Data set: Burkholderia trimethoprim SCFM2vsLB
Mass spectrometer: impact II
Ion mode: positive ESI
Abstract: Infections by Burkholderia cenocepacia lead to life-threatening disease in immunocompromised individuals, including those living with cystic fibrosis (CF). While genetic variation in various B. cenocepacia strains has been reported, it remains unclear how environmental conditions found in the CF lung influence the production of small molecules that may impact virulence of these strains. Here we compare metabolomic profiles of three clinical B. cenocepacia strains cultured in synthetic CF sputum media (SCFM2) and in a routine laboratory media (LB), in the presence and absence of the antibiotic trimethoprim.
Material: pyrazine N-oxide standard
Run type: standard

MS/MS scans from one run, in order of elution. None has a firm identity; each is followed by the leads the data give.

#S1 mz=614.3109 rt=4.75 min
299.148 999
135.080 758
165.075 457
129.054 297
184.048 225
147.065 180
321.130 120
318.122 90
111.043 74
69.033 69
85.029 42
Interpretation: Tentative formulas, best first: C30H49NO10P+, score 0.12.

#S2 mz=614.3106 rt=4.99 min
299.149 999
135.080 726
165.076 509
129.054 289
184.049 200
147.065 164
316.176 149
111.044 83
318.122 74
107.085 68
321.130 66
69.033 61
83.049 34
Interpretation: Tentative formulas, best first: C30H49NO10P+, score 0.11.

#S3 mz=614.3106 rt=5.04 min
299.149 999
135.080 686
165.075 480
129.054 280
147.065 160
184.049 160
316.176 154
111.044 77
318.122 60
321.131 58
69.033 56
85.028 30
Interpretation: Ion formula probably C31H44N5O8+. Another ion of the same compound would help confirm this. (p = 0.62).
Fragment ions: 69.033 C4H5O+; 111.044 C6H7O2+; 129.054 C6H9O3+; 135.080 C9H11O+; 184.049 C10H6N3O+
